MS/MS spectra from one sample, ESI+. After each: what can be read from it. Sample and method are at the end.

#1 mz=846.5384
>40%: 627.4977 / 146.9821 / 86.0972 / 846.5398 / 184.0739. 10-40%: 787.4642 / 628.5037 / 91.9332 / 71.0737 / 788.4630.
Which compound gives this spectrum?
Neutral losses: C3H9N to 787.4642. Low-mass fragments fit 86.0972 C5H12N+. No confident formula. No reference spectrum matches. Observed at 10.7 min.

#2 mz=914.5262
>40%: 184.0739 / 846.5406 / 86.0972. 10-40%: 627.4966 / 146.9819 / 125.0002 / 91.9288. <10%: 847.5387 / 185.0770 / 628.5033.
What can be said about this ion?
Low-mass fragments fit 86.0972 C5H12N+. No confident formula. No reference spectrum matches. Observed at 10.8 min.

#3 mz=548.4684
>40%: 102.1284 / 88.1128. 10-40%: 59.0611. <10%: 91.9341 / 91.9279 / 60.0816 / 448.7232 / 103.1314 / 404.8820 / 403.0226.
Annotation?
Low-mass fragments fit 102.1284 C6H16N+, 88.1128 C5H14N+. Candidate ion formulas, none certain: C34H62NO4+ (48% of fragment height). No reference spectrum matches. Observed at 10.8 min.

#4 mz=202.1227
>40%: 202.1230 [precursor] / 174.0916 [C11H12NO+ (loss of C2H4)]. <10%: 175.0952 / 173.0838 / 145.0887.
Identity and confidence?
[M+H]+ of C13H15NO; best candidate, uncertain: 6-ethoxy-2,4-dimethylquinoline, CCOc1ccc2nc(C)cc(C)c2c1. Confidence 0.67. Observed at 10.9 min.
Chance of each structure for C13H15NO [M+H]+: 0.67 6-ethoxy-2,4-dimethylquinoline, CCOc1ccc2nc(C)cc(C)c2c1 | 0.33 not listed

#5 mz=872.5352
>40%: 184.0738. 10-40%: 86.0971 [C5H12N+] / 872.5370 [precursor]. <10%: 125.0001 / 91.9334 / 185.0775.
Best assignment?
Best ion formula, uncertain: C47H80NNaO10P+. Another ion of the same compound would help confirm this. Confidence 0.54. Observed at 10.9 min.

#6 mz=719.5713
>40%: 184.0737 [C5H15NO4P+]. 10-40%: 86.0971 [C5H12N+] / 91.9320 / 719.5668 [precursor]. <10%: 125.0000 / 59.0611 / 185.0770 / 60.0815 / 511.7370.
Which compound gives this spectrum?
Ion C39H80N2O7P+, likely [M+H]+ of C39H79N2O7P; structure open. Confidence 0.85. Observed at 11.0 min.

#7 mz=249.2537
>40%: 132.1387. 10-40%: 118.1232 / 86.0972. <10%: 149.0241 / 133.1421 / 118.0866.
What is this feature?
Low-mass fragments fit 132.1387 C7H18NO+, 118.1232 C6H16NO+. No confident formula. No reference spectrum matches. Observed at 11.0 min.

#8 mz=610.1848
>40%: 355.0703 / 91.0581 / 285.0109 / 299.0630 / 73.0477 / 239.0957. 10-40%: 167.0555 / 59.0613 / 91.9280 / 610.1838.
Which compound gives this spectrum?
Likely siloxane background ion. Confidence 0.95. Observed at 11.0 min.

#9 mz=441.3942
>40%: 59.0613 / 71.0864 [C5H11+]. 10-40%: 129.0549 [C6H9O3+] / 101.0603 [C5H9O2+] / 57.0708 [C4H9+] / 111.0444 [C6H7O2+] / 147.0653 [C6H11O4+] / 85.1019 [C6H13+]. <10%: 311.2592 [C19H35O3+] / 102.1287.
Annotation?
Ion C27H53O4+, likely [M+H]+ of C27H52O4; structure open. Confidence 0.90. Observed at 11.1 min.
Chance of each structure for C27H52O4 [M+H]+: 0.14 CCCCCCCCCCCCCOC(=O)CCCCC(=O)OCCCCCCCC (in silico) | 0.86 not listed

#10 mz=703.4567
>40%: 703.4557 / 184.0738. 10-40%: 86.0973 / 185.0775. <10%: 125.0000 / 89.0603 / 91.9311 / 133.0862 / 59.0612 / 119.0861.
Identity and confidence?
Low-mass fragments fit 89.0603 C4H9O2+, 86.0973 C5H12N+. No confident formula. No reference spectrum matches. Observed at 11.1 min.

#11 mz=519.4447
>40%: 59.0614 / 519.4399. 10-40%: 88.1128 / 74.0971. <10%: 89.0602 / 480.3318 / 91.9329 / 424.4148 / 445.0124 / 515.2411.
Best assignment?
Low-mass fragments fit 88.1128 C5H14N+, 74.0971 C4H12N+, 59.0614 C2H7N2+. No confident formula. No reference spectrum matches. Observed at 11.1 min.

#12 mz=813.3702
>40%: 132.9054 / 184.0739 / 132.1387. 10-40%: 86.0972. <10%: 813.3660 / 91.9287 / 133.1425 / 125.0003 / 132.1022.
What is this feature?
Low-mass fragments fit 132.1387 C7H18NO+, 86.0972 C5H12N+. No confident formula. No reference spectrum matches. Observed at 11.1 min.

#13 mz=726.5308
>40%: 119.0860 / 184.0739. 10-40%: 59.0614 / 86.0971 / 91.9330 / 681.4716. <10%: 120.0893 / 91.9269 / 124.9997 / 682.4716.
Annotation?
Low-mass fragments fit 119.0860 C9H11+, 86.0971 C5H12N+, 59.0614 C2H7N2+. No confident formula. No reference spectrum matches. Observed at 11.1 min.

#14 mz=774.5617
>40%: 184.0737 [C5H15NO4P+]. 10-40%: 86.0973 [C5H12N+] / 774.5610 [precursor] / 125.0001 [C2H6O4P+]. <10%: 701.5226 / 417.0579 / 91.9313 / 99.9506 / 222.2473 / 235.7370.
Annotation?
Ion C42H81NO9P+, likely [M+H]+ of C42H80NO9P; structure open. Confidence 0.85. Observed at 11.2 min.

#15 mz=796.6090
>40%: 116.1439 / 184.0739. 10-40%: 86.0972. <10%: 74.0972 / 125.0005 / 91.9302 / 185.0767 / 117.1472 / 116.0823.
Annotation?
Low-mass fragments fit 116.1439 C7H18N+, 86.0972 C5H12N+, 74.0972 C4H12N+. No confident formula. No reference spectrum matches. Observed at 11.2 min.

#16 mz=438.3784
>40%: 102.1284. 10-40%: 91.9303 / 239.1486 [C10H23O6+] / 89.0603. <10%: 90.9772 / 60.0816 / 133.0859 / 88.1129 / 234.9503 / 103.1315.
Best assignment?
Best ion formula, uncertain: C23H52NO6+. Confidence 0.76. Observed at 11.2 min.

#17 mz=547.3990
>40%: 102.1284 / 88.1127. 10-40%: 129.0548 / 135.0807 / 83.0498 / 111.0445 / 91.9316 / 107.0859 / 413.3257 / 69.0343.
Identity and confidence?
Low-mass fragments fit 107.0859 C8H11+, 102.1284 C6H16N+, 88.1127 C5H14N+, 69.0343 C4H5O+. No confident formula. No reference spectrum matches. Observed at 11.2 min.

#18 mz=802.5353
>40%: 184.0738. 10-40%: 86.0971 [C5H12N+] / 146.9820 [C2H5NaO4P+] / 802.5363 [precursor] / 91.9282 / 125.0005. <10%: 619.4673 / 59.0612 / 91.9345 / 743.4565.
Best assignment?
Best ion formula, uncertain: C44H78NNaO8P+. Confidence 0.87. Observed at 11.3 min.

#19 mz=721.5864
>40%: 184.0739 [C5H15NO4P+]. 10-40%: 86.0972 [C5H12N+] / 59.0613 [C2H7N2+]. <10%: 125.0003 [C2H6O4P+] / 91.9335 / 185.0773 / 60.0816 / 91.9271.
Which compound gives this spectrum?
Tentatively the lipid SM 34:0;O3 (C39H81N2O7P, [M+H]+). This scan alone may not settle the call. Confidence 0.69. Observed at 11.3 min.

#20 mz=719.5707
>40%: 184.0739 [C5H15NO4P+]. 10-40%: 86.0972 [C5H12N+]. <10%: 719.5692 [precursor] / 91.9285 / 125.0001 [C2H6O4P+] / 59.0611 [C2H7N2+] / 60.0817 [C3H10N+] / 91.9348.
Which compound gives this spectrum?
Ion C39H80N2O7P+, likely [M+H]+ of C39H79N2O7P; structure open. Confidence 0.85. Observed at 11.3 min.

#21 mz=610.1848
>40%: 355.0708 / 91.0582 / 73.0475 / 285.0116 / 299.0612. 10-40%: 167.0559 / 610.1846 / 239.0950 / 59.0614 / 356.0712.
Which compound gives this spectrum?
Likely siloxane background ion. Confidence 0.95. Observed at 11.3 min.

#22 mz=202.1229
>40%: 202.1231 [precursor]. 10-40%: 174.0917 [C11H12NO+ (loss of C2H4)]. <10%: 175.0952 / 173.0839 / 145.0884.
What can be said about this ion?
[M+H]+ of C13H15NO; best candidate, uncertain: 6-ethoxy-2,4-dimethylquinoline, CCOc1ccc2nc(C)cc(C)c2c1. Class: Quinolines and derivatives. Confidence 0.67. Observed at 11.4 min.
Chance of each structure for C13H15NO [M+H]+: 0.67 6-ethoxy-2,4-dimethylquinoline, CCOc1ccc2nc(C)cc(C)c2c1 | 0.33 not listed

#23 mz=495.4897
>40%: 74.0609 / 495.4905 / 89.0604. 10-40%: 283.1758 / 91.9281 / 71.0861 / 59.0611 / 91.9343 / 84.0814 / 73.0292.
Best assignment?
Low-mass fragments fit 89.0604 C4H9O2+, 84.0814 C5H10N+, 74.0609 C3H8NO+, 73.0292 C3H5O2+, 71.0861 C5H11+, 59.0611 C2H7N2+. Commonly read as 89.0604 (polyethylene glycol unit), 84.0814 (lysine or pipecolate immonium), though other structures fit. No confident formula. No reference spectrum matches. Observed at 11.4 min.

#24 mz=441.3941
>40%: 59.0613 / 71.0864 [C5H11+] / 129.0553 [C6H9O3+] / 101.0604 [C5H9O2+] / 57.0709 [C4H9+] / 111.0446 [C6H7O2+]. 10-40%: 147.0656 [C6H11O4+] / 91.9294 / 85.1017 [C6H13+]. <10%: 311.2588 [C19H35O3+].
Best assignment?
Ion C27H53O4+, likely [M+H]+ of C27H52O4; structure open. Confidence 0.89. Observed at 11.6 min.
Chance of each structure for C27H52O4 [M+H]+: 0.14 CCCCCCCCCCCCCOC(=O)CCCCC(=O)OCCCCCCCC (in silico) | 0.86 not listed

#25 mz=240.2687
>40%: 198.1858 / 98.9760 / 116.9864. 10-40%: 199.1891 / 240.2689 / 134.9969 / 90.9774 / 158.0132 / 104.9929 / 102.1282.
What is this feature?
Best ion formula, uncertain: C16H34N+. The call may need more than this one scan. Much of the strong signal is not assigned to this ion. Observed at 11.6 min.

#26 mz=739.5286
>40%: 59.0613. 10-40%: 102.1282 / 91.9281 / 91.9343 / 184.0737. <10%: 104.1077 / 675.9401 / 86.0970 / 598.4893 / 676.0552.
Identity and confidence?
Best ion formula, uncertain: C42H76O8P+. Another ion of the same compound would help confirm this. Much of the strong signal is not assigned to this ion. Observed at 11.6 min.

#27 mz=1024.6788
>40%: 264.2690 [C18H34N+]. 10-40%: 520.5087 / 252.2684 [C17H34N+] / 265.2715 / 1006.6642. <10%: 282.2796 [C18H36NO+] / 184.0739 / 521.5143 / 91.9337 / 1007.6555.
Best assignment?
Ion C52H98NO18+, likely [M+H]+ of C52H97NO18; structure open. Confidence 0.99. Observed at 11.6 min.
Chance of each structure for C52H97NO18 [M+H]+: 0.30 CCCCCCCCCCCCCC=CC(O)C(COC1OC(CO)C(OC2OC(CO)C(OC3OC(CO)C(O)C(O)C3O)C(O)C2O)C(O)C1O)NC(=O)CCCCCCCCCCCCCCC | 0.16 iGb3Cer d18:1/16:0, CCCCCCCCCCCCCC=CC(O)C(COC1OC(CO)C(OC2OC(CO)C(O)C(OC3OC(CO)C(O)C(O)C3O)C2O)C(O)C1O)NC(=O)CCCCCCCCCCCCCCC | 0.07 CCCCCCCCCCCCCC=CC(O)C(COC1OC(COC2OC(COC3OC(CO)C(O)C(O)C3O)C(O)C(O)C2O)C(O)C(O)C1O)NC(=O)CCCCCCCCCCCCCCC | 0.47 not listed

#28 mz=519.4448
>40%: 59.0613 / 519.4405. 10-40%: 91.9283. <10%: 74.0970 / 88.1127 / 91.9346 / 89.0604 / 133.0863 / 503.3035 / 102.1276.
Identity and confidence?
Low-mass fragments fit 88.1127 C5H14N+, 74.0970 C4H12N+, 59.0613 C2H7N2+. No confident formula. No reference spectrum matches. Observed at 11.6 min.

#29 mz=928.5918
>40%: 184.0739 [C5H15NO4P+] / 651.5362. 10-40%: 652.5360 / 86.0971 / 125.0000 [C2H6O4P+] / 67.0550 [C5H7+]. <10%: 95.0861 [C7H11+] / 91.0550 [C7H7+] / 71.0863 [C5H11+] / 185.0780.
What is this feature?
Best ion formula, uncertain: C49H87NO13P+. This scan alone may not settle the call. Confidence 0.82. Observed at 11.6 min.

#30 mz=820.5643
>40%: 184.0738 [C5H15NO4P+]. 10-40%: 86.0973 [C5H12N+] / 820.5670 [precursor] / 125.0003 [C2H6O4P+]. <10%: 185.0782 / 60.0815 [C3H10N+] / 91.9322 / 104.1076.
What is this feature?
Best ion formula, uncertain: C43H83NO11P+. Confidence 0.63. Observed at 11.8 min.

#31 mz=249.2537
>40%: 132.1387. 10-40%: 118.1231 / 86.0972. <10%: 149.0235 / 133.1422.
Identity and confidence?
Low-mass fragments fit 132.1387 C7H18NO+, 118.1231 C6H16NO+. No confident formula. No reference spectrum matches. Observed at 11.8 min.

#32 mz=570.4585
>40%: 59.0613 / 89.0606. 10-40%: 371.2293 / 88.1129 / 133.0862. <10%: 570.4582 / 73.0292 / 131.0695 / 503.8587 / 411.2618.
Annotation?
Low-mass fragments fit 89.0606 C4H9O2+, 88.1129 C5H14N+, 73.0292 C3H5O2+, 59.0613 C2H7N2+. Commonly read as 89.0606 (polyethylene glycol unit), though other structures fit. No confident formula. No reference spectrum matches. Observed at 11.8 min.

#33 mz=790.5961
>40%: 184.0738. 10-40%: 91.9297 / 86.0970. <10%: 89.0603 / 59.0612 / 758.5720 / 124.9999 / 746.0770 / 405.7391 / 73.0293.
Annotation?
Low-mass fragments fit 89.0603 C4H9O2+, 86.0970 C5H12N+. No confident formula. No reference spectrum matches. Observed at 11.9 min.

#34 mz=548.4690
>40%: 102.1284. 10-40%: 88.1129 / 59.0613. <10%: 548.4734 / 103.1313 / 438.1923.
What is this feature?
Low-mass fragments fit 102.1284 C6H16N+, 88.1129 C5H14N+, 59.0613 C2H7N2+. No confident formula. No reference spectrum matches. Observed at 11.9 min.

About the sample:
Sample origin: Homo sapiens
Mass spectrometer: Q-Exactive
Preparation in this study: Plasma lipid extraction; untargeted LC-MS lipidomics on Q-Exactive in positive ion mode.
Material: plasma
Clinical group: early-stage lung cancer
Method: positive mode LC-MS, Q-Exactive
Dataset: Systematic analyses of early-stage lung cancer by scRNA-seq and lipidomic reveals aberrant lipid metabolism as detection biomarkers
